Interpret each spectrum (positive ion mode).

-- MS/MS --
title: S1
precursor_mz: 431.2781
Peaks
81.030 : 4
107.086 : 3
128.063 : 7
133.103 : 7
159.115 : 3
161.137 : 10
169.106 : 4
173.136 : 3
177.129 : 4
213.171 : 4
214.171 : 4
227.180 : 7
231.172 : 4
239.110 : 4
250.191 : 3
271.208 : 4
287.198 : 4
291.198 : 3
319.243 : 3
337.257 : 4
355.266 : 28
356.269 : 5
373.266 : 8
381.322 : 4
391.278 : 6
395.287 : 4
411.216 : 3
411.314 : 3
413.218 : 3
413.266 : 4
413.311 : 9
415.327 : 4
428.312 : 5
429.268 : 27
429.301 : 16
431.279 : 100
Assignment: Losses from the precursor: H2O to 413.266. Ion formula C24H40NaO5+; adduct and structure open. This scan alone may not settle the call. Retention time: 5.4 min.

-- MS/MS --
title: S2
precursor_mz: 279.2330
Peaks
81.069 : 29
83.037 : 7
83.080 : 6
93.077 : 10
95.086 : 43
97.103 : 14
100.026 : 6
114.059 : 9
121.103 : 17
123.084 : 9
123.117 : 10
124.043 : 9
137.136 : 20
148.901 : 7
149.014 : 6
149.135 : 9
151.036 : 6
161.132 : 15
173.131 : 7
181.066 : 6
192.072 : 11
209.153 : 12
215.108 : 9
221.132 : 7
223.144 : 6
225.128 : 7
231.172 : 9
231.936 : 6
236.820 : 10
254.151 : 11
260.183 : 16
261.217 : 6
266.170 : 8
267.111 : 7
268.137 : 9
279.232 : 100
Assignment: Assigned ions: 95.086 C7H11+, 81.069 C6H9+. Tentative composition C18H31O2+. Retention time: 5.5 min.

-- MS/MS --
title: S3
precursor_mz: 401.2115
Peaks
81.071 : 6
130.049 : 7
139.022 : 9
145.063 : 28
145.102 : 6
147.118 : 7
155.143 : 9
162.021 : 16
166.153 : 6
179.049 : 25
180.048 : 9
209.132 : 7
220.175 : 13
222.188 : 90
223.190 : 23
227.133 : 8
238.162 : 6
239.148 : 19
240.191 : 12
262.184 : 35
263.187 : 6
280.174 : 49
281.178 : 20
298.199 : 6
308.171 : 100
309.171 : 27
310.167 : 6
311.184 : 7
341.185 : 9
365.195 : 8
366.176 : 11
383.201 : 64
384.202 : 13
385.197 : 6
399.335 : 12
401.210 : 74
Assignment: Losses from the precursor: H2O to 383.201, H2O + NH3 to 366.176. Ion C19H33N2O5S+, likely [M+H]+ of C19H32N2O5S; structure open. (p = 0.79). Retention time: 5.5 min.

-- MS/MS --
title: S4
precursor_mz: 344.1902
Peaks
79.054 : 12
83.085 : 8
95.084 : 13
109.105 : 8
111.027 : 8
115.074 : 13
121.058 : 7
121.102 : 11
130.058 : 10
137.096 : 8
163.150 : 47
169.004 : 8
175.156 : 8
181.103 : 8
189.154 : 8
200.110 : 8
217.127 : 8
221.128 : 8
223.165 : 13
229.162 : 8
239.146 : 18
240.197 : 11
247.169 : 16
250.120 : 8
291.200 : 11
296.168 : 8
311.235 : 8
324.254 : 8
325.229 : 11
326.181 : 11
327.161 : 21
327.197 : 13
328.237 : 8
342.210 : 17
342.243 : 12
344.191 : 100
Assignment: Losses from the precursor: H2O to 326.181. Ion C17H30NO4S+, likely [M+H]+ of C17H29NO4S; structure open. This scan alone may not settle the call. (p = 0.76). Retention time: 5.5 min.

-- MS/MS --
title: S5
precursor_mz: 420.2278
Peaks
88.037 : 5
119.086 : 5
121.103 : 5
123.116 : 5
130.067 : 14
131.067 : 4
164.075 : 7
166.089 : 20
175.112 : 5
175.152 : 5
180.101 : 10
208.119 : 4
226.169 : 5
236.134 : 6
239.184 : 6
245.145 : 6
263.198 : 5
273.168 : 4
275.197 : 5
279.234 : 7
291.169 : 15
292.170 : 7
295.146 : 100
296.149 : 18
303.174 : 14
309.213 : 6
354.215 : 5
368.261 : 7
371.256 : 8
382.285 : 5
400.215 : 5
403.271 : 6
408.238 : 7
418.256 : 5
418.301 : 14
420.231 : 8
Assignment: Tentative composition C25H30N3O3+. This scan alone may not settle the call. (p = 0.81). Retention time: 5.5 min.

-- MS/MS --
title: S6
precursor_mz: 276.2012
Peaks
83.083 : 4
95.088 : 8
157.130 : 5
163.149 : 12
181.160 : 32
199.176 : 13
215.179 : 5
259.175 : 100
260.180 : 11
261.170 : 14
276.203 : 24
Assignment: Losses from the precursor: NH3 to 259.175. Candidate ion formulas, none certain: C14H30NO2S+ (51% of fragment height). Retention time: 5.5 min.

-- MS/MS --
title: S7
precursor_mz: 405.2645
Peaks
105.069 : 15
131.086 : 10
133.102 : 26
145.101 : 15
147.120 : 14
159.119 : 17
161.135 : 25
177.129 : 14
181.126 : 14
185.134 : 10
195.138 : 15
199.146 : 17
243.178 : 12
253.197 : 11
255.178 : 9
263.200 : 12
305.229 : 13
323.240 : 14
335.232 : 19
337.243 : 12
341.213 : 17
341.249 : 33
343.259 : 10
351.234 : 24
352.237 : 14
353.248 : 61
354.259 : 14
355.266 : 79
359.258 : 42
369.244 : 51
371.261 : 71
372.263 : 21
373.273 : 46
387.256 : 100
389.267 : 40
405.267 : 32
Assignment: Losses from the precursor: H2O to 387.256, 2 H2O to 369.244, CH2O2 to 359.258, CH2O2 + H2O to 341.249. Peaks explained: 387.256 C24H35O4+, 369.244 C24H33O3+, 359.258 C23H35O3+. Ion formula C24H37O5+; adduct and structure open. Retention time: 5.5 min.

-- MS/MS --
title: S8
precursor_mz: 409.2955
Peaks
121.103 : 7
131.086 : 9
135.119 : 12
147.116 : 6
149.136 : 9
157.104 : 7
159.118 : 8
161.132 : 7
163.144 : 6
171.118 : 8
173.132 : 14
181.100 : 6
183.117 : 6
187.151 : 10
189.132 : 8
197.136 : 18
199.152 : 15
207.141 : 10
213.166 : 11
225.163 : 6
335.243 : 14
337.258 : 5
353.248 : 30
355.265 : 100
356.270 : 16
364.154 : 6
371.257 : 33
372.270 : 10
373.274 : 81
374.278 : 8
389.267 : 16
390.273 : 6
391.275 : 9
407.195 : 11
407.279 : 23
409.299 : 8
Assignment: Losses from the precursor: 2 H2O to 373.274, 3 H2O to 355.265. [M+H]+ of C24H40O5; probably Muricholic acid, CC(CCC(=O)O)C1CCC2C3C(O)C(O)C4CC(O)CCC4(C)C3CCC12C or a near isomer. (p = 0.79). Retention time: 5.5 min.
Candidates for C24H40O5 [M+H]+, with the chance of each: Muricholic acid, CC(CCC(=O)O)C1CCC2C3C(O)C(O)C4CC(O)CCC4(C)C3CCC12C 18%; 3alpha,11beta,12beta-Trihydroxy-5beta-cholan-24-oic Acid, CC(CCC(=O)O)C1CCC2C3CCC4CC(O)CCC4(C)C3C(O)C(O)C12C 4%; 3beta,5alpha,6beta-Trihydroxycholan-24-oic Acid, CC(CCC(=O)O)C1CCC2C3CC(O)C4(O)CC(O)CCC4(C)C3CCC12C 3%; other 75%

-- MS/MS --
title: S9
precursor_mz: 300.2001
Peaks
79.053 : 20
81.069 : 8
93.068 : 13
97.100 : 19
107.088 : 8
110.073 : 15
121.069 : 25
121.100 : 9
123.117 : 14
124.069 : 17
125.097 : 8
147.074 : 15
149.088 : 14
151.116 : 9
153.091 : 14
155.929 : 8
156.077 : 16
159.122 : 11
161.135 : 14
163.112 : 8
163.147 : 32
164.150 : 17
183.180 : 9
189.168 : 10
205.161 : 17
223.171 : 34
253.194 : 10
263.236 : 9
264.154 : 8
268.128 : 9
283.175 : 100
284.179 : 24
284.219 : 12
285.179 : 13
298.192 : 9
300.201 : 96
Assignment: Losses from the precursor: NH3 to 283.175. Main product ions: 283.175 C16H27O2S+, 223.171 C14H23O2+. Tentative composition C16H30NO2S+. (p = 0.58). Retention time: 5.6 min.
Candidates, with the chance of each: 1-(3-methyl-1-adamantyl)-4-methylsulfonylbutan-1-amine, CC12CC3CC(C1)CC(C(N)CCCS(C)(=O)=O)(C3)C2 as [M+H]+ 5%; 1-(2-adamantyl)-4-ethylsulfonylbutan-1-amine, CCS(=O)(=O)CCCC(N)C1C2CC3CC(C2)CC1C3 as [M+H]+ 3%; 5-methyl-5-octyl-4-prop-2-enoxythiophen-2-one, C=CCOC1=CC(=O)SC1(C)CCCCCCCC as [M+NH4]+ 3%; other 89%

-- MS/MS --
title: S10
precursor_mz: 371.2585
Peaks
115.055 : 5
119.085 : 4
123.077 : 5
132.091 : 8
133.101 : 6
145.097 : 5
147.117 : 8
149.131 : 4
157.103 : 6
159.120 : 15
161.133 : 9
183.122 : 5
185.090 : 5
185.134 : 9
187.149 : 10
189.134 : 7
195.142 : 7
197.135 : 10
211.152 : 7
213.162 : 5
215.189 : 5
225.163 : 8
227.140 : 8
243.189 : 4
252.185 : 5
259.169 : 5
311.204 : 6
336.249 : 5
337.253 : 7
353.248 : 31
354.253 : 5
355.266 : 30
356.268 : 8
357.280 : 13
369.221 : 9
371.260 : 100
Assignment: Losses from the precursor: H2O to 353.248. Main product ions: 353.248 C24H33O2+, 187.149 C14H19+, 185.134 C14H17+. Ion formula C24H35O3+; adduct and structure open. May be an in-source fragment. Retention time: 5.6 min.

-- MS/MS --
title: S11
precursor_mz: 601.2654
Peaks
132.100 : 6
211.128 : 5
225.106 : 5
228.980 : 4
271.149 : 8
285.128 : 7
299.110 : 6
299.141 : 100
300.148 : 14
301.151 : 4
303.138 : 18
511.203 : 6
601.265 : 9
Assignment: Main product ions: 511.203 C29H27N4O5+, 299.141 C17H19N2O3+, 299.110 C21H15O2+, 285.128 C21H17O+, 271.149 C21H19+. Ion C33H37N4O7+, likely [M+H]+ of C33H36N4O7; structure open. (p = 0.88). Retention time: 5.6 min.

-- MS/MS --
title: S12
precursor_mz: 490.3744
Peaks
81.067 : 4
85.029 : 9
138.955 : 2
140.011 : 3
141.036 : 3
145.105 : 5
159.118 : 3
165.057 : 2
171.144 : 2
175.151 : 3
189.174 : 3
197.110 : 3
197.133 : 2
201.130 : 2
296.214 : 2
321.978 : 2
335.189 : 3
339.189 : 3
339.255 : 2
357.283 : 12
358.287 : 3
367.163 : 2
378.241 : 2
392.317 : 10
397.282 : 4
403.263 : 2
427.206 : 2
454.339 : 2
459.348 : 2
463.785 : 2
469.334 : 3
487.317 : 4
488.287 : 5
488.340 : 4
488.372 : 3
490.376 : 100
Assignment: Fragments with one fitting formula: 159.118 C12H15+, 85.029 C4H5O2+. Candidate ion formulas, none certain: C26H52NO7+ (49% of fragment height). Retention time: 5.6 min.

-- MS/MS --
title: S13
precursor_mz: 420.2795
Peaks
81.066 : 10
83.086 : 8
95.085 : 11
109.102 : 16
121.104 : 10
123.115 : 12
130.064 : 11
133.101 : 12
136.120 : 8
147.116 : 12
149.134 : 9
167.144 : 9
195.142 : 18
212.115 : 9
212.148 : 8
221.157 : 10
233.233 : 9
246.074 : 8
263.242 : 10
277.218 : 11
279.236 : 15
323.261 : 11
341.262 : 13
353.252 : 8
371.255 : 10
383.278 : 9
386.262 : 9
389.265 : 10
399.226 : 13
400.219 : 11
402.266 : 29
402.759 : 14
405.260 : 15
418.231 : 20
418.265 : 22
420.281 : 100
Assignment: Tentative composition C24H38NO5+. This scan alone may not settle the call. Retention time: 5.7 min.

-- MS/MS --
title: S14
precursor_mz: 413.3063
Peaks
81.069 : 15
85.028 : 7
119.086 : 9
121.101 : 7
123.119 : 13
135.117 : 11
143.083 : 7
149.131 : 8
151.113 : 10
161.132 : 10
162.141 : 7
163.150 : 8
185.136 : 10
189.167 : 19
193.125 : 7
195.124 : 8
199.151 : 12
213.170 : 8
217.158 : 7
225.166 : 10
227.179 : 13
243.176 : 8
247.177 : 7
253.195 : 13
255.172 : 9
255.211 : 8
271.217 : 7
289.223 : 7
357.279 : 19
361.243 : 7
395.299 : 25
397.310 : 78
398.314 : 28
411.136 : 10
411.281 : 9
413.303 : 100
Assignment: Fragments with one fitting formula: 163.150 C12H19+, 123.119 C9H15+. Retention time: 5.8 min.

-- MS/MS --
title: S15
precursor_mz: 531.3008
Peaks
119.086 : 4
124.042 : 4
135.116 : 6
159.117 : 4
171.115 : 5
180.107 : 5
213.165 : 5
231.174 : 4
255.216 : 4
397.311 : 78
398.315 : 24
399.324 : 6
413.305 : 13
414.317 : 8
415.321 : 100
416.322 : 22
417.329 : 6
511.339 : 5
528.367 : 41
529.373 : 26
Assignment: Ion formula C27H47O8S+; adduct and structure open. This scan alone may not settle the call. Retention time: 5.8 min.

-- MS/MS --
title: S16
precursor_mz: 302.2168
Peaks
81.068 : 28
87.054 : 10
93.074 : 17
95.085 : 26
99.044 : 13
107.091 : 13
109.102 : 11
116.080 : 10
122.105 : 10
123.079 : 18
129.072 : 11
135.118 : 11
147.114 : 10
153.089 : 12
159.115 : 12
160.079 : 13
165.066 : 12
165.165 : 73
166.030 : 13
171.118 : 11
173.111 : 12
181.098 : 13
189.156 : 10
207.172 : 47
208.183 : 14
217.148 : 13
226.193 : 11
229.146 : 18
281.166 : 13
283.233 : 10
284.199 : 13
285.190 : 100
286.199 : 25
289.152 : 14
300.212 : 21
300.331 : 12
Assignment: Losses from the precursor: NH3 to 285.190. Fragments with one fitting formula: 165.165 C12H21+. Retention time: 5.9 min.

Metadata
Sample origin: Mus musculus
Instrument: maXis
Study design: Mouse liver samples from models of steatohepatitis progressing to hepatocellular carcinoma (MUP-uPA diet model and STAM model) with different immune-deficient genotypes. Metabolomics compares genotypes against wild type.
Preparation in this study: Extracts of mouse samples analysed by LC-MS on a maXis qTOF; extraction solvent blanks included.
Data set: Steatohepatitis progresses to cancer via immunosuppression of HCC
Tags: HCC, NAFLD, NASH
